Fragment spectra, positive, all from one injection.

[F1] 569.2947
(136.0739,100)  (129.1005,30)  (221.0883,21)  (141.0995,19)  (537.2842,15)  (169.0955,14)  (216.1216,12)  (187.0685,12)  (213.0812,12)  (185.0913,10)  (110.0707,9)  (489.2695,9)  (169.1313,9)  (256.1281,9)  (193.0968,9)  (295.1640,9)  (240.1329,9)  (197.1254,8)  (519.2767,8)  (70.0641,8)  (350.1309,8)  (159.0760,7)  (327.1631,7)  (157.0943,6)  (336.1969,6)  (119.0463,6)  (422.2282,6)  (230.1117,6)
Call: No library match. Formula: undetermined. Small ions: 159.0760 C6H11N2O3+, 110.0707 C5H8N3+. Retention 3.3 min.

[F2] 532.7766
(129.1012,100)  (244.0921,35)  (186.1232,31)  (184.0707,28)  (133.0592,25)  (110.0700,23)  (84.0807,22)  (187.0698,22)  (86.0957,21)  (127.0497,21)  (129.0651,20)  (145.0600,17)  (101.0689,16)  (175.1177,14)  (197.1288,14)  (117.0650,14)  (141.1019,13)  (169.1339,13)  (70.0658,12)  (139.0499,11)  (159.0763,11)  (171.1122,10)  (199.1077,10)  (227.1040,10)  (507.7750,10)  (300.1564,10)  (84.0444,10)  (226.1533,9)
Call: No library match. Formula: undetermined. Small ions: 169.1339 C9H17N2O+, 159.0763 C6H11N2O3+, 141.1019 C7H13N2O+, 139.0499 C6H7N2O2+, 127.0497 C5H7N2O2+, 84.0807 C5H10N+, 84.0444 C4H6NO+. Retention 3.3 min.

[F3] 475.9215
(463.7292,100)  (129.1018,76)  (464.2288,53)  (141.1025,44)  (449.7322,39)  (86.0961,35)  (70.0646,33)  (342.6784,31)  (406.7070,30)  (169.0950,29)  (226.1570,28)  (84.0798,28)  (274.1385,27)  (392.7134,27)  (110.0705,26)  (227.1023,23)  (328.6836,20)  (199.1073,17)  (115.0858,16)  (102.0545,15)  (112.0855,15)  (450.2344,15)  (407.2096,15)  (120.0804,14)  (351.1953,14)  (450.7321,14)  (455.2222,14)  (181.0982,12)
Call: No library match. Formula: undetermined. Small ions: 141.1025 C7H13N2O+, 120.0804 C8H10N+, 102.0545 C4H8NO2+, 86.0961 C5H12N+, 70.0646 C4H8N+. Retention 3.3 min.

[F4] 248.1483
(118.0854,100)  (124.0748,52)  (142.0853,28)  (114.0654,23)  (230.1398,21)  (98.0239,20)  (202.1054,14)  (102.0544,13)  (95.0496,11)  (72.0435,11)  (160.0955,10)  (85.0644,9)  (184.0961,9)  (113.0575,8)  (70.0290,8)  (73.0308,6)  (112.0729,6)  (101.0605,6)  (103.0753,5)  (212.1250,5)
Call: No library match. Formula: undetermined. Mass differences fit C2H6O to 202.1054. Small ions: 103.0753 C5H11O2+, 102.0544 C4H8NO2+, 85.0644 C5H9O+, 70.0290 C3H4NO+. Retention 3.4 min.

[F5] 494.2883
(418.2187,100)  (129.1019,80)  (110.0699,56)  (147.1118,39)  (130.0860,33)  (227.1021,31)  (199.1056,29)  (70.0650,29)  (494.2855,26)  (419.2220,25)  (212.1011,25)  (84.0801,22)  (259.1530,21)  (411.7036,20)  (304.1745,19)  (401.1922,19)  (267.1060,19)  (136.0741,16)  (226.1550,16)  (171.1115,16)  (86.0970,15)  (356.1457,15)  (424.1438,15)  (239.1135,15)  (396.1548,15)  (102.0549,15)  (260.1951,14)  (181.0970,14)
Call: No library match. Formula: undetermined. Small ions: 130.0860 C6H12NO2+, 129.1019 C6H13N2O+, 102.0549 C4H8NO2+, 86.0970 C5H12N+, 84.0801 C5H10N+, 70.0650 C4H8N+. Retention 3.4 min.

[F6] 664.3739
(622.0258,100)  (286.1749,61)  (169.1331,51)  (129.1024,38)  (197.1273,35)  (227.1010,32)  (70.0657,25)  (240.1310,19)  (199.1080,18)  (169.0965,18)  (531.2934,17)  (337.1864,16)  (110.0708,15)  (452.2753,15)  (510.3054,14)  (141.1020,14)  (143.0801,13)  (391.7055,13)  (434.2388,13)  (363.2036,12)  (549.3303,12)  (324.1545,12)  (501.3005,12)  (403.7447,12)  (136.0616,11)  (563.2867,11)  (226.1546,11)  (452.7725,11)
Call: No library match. Formula: undetermined. Small ions: 141.1020 C7H13N2O+, 136.0616 C5H6N5+, 129.1024 C6H13N2O+, 110.0708 C5H8N3+, 70.0657 C4H8N+. Retention 3.4 min.

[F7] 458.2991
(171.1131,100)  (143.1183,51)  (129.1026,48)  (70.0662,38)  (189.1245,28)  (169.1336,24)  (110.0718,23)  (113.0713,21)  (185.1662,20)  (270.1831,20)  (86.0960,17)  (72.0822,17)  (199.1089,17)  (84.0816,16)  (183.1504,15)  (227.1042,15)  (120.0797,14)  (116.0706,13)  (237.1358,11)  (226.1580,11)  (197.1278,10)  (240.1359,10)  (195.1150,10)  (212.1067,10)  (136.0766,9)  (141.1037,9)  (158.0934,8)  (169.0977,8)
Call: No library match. Formula: undetermined. Small ions: 171.1131 C8H15N2O2+, 169.1336 C9H17N2O+, 143.1183 C7H15N2O+, 129.1026 C6H13N2O+, 116.0706 C5H10NO2+, 113.0713 C5H9N2O+, 86.0960 C5H12N+. Retention 3.4 min.

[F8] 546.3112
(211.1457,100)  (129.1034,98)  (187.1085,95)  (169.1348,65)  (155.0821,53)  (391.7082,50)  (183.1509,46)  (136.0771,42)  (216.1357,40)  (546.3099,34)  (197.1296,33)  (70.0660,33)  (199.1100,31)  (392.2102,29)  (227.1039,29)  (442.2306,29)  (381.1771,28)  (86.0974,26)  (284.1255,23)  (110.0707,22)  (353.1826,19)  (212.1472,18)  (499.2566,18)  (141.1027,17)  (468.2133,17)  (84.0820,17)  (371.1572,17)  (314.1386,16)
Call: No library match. Formula: undetermined. Small ions: 141.1027 C7H13N2O+, 110.0707 C5H8N3+. Retention 3.4 min.

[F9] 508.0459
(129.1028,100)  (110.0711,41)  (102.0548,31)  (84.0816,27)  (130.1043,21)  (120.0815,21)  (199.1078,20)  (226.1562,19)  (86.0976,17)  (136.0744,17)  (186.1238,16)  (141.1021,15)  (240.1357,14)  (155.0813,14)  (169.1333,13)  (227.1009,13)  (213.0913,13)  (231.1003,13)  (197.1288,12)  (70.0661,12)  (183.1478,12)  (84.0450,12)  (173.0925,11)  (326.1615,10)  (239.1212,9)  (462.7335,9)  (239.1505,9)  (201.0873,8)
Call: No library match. Formula: undetermined. Small ions: 173.0925 C7H13N2O3+, 169.1333 C9H17N2O+, 155.0813 C7H11N2O2+, 141.1021 C7H13N2O+, 129.1028 C6H13N2O+, 110.0711 C5H8N3+, 102.0548 C4H8NO2+, 84.0450 C4H6NO+. Retention 3.4 min.

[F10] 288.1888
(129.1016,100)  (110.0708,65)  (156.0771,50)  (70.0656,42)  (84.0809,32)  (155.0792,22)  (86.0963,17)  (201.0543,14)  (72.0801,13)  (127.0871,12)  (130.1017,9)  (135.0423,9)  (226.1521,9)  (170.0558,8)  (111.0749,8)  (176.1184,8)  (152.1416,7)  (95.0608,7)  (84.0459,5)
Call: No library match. Formula: undetermined. Small ions: 86.0963 C5H12N+, 84.0809 C5H10N+, 70.0656 C4H8N+. Retention 3.4 min.

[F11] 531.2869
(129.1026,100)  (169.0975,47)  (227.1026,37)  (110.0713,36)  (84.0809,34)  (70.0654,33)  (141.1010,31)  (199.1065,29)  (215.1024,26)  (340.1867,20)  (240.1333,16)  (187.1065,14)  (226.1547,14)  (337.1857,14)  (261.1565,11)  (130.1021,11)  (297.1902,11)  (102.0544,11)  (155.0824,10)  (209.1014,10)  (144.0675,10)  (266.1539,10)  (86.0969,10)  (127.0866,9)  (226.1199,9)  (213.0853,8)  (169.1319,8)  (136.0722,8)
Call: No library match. Formula: undetermined. Small ions: 169.0975 C8H13N2O2+, 129.1026 C6H13N2O+, 127.0866 C6H11N2O+, 110.0713 C5H8N3+, 102.0544 C4H8NO2+, 86.0969 C5H12N+, 84.0809 C5H10N+, 70.0654 C4H8N+. Retention 3.5 min.

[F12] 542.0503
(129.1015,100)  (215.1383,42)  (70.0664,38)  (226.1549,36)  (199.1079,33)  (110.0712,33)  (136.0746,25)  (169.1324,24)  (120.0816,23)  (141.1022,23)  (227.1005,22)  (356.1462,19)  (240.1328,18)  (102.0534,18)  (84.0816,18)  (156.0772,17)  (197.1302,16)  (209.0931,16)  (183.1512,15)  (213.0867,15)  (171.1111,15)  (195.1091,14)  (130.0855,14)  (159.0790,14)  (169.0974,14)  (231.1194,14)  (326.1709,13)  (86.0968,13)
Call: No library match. Formula: undetermined. Small ions: 169.0974 C8H13N2O2+, 141.1022 C7H13N2O+, 110.0712 C5H8N3+, 86.0968 C5H12N+. Retention 3.5 min.

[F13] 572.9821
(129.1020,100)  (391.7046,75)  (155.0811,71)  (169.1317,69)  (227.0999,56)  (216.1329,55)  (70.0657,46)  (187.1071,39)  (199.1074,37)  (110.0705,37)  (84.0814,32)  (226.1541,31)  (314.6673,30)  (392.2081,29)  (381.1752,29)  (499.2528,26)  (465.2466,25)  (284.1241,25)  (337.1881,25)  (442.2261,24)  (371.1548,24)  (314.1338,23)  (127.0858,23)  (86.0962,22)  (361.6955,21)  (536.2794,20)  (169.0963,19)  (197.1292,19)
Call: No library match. Formula: undetermined. Small ions: 129.1020 C6H13N2O+, 86.0962 C5H12N+, 84.0814 C5H10N+, 70.0657 C4H8N+. Retention 3.5 min.

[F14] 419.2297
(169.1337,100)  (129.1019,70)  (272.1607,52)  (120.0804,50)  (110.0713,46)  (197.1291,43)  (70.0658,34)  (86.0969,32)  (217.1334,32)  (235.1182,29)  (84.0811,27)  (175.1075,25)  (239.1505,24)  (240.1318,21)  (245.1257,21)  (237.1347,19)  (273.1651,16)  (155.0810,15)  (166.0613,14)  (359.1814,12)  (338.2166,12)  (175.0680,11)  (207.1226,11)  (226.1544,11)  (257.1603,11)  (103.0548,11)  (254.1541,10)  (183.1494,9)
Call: Ion formula probably C21H31N4O5+. Retention 3.5 min.

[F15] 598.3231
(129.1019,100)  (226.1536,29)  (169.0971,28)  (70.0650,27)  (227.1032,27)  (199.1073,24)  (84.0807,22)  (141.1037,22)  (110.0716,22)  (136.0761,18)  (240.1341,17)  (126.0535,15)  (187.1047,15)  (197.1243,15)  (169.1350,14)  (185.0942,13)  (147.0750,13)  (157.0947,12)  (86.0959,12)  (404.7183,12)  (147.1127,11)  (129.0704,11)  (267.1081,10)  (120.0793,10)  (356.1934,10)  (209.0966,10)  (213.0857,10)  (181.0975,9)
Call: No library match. Formula: undetermined. Small ions: 169.0971 C8H13N2O2+, 147.1127 C6H15N2O2+, 136.0761 C8H10NO+, 129.1019 C6H13N2O+, 129.0704 C10H9+, 86.0959 C5H12N+, 84.0807 C5H10N+, 70.0650 C4H8N+. Retention 3.5 min.

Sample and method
Source given for the study: food metagenome
Instrument: maXis
Preparation in this study: Standard ethanol extraction; C18 reversed-phase UHPLC; Bruker maXis Impact Q-TOF, positive polarity data-dependent MS/MS.
This injection: treatment: raw; material: duck (breast) raw; method: C18 RP-UHPLC, positive polarity, Bruker maXis Impact; extract: ethanol
Data set: GFOP - Food - Plate5 meat
Accession: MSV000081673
